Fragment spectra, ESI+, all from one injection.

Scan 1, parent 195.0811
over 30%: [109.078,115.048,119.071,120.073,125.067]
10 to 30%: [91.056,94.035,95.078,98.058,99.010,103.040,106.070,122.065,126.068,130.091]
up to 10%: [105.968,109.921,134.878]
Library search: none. No formula scored well. Precursor loses C3H2O3 to 109.078. RT = 8.4 min

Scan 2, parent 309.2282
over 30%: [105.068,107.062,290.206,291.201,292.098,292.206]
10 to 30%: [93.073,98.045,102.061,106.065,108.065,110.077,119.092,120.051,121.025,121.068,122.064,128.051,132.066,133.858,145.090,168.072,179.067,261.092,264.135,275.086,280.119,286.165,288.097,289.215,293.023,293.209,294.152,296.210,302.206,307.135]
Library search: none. No formula scored well. Fragments with one fitting formula: 108.065 C3H10NO3+, 106.065 C7H8N+. RT = 11.0 min

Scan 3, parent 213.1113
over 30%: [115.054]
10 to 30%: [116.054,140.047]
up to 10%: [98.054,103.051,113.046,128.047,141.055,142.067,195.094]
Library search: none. Formula candidates: C11H17O4+ (49% of fragment height). RT = 7.3 min

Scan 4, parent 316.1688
over 30%: [130.063 [C9H8N+],298.151 [C17H20N3O2+]]
10 to 30%: [132.039 [C3H6N3O3+],270.158 [C16H20N3O+],288.167 [C16H22N3O2+],299.155,300.172]
up to 10%: [91.054,95.080,96.075,103.049,104.041,113.043,120.059,123.057,125.085,128.042,131.064,134.077,142.058,154.055,157.077,161.075,184.057,257.033,265.117,268.096,271.152,273.109,279.084,289.122,290.187,296.115,297.214,301.100,314.133]
C17H22N3O3+; most likely C17H21N3O3 as [M+H]+. No structure assigned. RT = 10.6 min.
Candidates for C17H21N3O3 [M+H]+, with the chance of each: 0.09 CC(C)CC1NC(=O)C2CC3(O)c4ccccc4NC3N2C1=O; 0.07 CC(C)CC1NC(=O)C(Cc2cn(O)c3ccccc23)NC1=O; 0.04 CC(C)CC1NC(=O)C(C(O)c2c[nH]c3ccccc23)NC1=O; 0.80 other

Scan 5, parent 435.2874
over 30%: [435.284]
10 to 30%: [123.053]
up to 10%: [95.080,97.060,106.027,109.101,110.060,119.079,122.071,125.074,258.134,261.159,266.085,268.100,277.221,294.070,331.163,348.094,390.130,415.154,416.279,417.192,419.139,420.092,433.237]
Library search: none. Formula candidates: C24H39N2O5+ (58% of fragment height). Fragments with one fitting formula: 109.101 C8H13+. RT = 11.3 min

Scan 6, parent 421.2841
over 30%: [114.090 [C6H12NO+],138.127 [C9H16N+],154.074,211.149]
10 to 30%: [98.058,110.061,127.086 [C6H11N2O+],155.156]
up to 10%: [97.060,99.085,109.076,112.026,113.072 [C5H9N2O+],115.090,124.110,125.066,126.078,137.065,139.132,152.055,153.064 [C7H9N2O2+],155.080,156.153,166.118 [C5H16N3O3+],183.152,212.154]
Tentative composition C22H37N4O4+. RT = 7.5 min.
Candidates for C11H18N2O2 [2M+H]+, with the chance of each: 0.30 Cyclo(proline-leucine), CC(C)CC1NC(=O)C2CCCN2C1=O; 0.70 other

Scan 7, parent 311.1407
over 30%: [103.051,107.049 [C7H7O+],120.078,283.144 [C17H19N2O2+],311.138 [C18H19N2O3+ (precursor)]]
10 to 30%: [91.050 [C2H7N2O2+],108.051,113.035 [C4H5N2O2+],114.041,119.050 [C8H7O+],136.075 [C8H10NO+]]
up to 10%: [92.052,104.054,105.072,115.047,118.068,121.078,146.058,267.123,284.146,294.108]
Likely cyclo(L-Tyr-Phe), O=C1NC(Cc2ccc(O)cc2)C(=O)NC1Cc1ccccc1 or a close isomer (C18H18N2O3, [M+H]+). Class: Carboxylic acids and derivatives. RT = 8.8 min.
Candidates for C18H18N2O3 [M+H]+, with the chance of each: 0.73 cyclo(L-Tyr-Phe), O=C1NC(Cc2ccc(O)cc2)C(=O)NC1Cc1ccccc1; 0.27 other

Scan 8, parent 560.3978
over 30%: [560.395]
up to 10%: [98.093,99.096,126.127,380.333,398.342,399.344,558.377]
Tentative composition C33H54NO6+. RT = 10.6 min

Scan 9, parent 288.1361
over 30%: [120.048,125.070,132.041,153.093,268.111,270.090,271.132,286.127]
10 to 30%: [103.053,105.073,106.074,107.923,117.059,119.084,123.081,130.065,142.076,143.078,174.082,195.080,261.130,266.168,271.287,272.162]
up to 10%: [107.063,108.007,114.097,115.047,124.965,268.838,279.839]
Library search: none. No formula scored well. Precursor loses C6H10O4 to 142.076. Fragments with one fitting formula: 130.065 C9H8N+, 123.081 C8H11O+. RT = 7.9 min

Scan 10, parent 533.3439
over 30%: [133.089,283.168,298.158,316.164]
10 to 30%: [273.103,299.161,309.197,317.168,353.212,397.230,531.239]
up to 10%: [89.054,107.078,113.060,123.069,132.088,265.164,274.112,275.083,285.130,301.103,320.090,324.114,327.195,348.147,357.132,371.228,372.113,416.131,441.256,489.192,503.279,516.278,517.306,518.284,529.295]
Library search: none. Formula candidates: C30H49N2O4S+ (74% of fragment height). RT = 10.6 min

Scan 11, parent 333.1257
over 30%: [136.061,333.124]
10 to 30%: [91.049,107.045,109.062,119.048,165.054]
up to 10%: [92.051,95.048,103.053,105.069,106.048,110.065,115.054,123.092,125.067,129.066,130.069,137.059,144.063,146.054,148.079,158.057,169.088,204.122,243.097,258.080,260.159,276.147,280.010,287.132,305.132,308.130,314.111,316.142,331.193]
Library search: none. No formula scored well. Fragments with one fitting formula: 123.092 C7H11N2+, 115.054 C9H7+, 106.048 C3H8NO3+. RT = 8.7 min

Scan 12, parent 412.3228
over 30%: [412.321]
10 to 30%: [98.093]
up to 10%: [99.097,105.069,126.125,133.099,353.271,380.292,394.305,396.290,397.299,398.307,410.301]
The ion is C27H42NO2+. RT = 11.2 min

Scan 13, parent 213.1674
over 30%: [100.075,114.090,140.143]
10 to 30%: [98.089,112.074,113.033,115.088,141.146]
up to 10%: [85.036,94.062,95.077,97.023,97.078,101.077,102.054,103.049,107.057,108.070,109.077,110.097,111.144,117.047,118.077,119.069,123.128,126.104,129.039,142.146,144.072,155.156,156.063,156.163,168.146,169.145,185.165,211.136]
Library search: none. No formula scored well. RT = 9.4 min

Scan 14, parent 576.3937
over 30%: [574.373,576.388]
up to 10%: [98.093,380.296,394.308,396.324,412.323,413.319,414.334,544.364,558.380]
The ion is C33H54NO7+. RT = 9.5 min

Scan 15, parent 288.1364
over 30%: [125.071 [C6H9N2O+]]
10 to 30%: [118.065 [C8H8N+],120.044 [C7H6NO+],132.043 [C8H6NO+]]
up to 10%: [94.061,97.076,98.060,103.054,104.049,117.054,122.056,126.073,128.050,146.065,153.065 [C7H9N2O2+],174.057,195.078,286.137,288.138]
Tentative composition C15H18N3O3+. RT = 8.4 min

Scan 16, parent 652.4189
over 30%: [635.384 [C28H59O15+],636.387,652.412 [C28H62NO15+ (precursor)]]
up to 10%: [133.089,283.169,309.194,327.206,353.218,371.227,397.239,398.244,441.268,503.301,591.356 [C26H55O14+ (*OCCOCCOCCOCCOCCOCCOCCOCCOCCOCCOCCOCCOCCO)],592.370,637.394]
[M+NH4]+ of C28H58O15, probably HO-PEG14-OH, OCCOCCOCCOCCOCCOCCOCCOCCOCCOCCOCCOCCOCCOCCO. Class: Organooxygen compounds. RT = 8.8 min.
Candidates for C28H58O15 [M+NH4]+, with the chance of each: 0.78 HO-PEG14-OH, OCCOCCOCCOCCOCCOCCOCCOCCOCCOCCOCCOCCOCCOCCO; 0.22 other

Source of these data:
Acquired on: micrOTOF-Q II
Preparation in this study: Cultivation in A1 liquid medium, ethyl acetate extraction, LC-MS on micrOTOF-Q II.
Run type: medium control
Medium: A1 liquid medium
Method: micrOTOF-Q II
Material: bacterial culture extract
Extract: ethyl acetate
Project: Marine Bacteria from Sao / Brazil
Tags: Marine, Bacteria
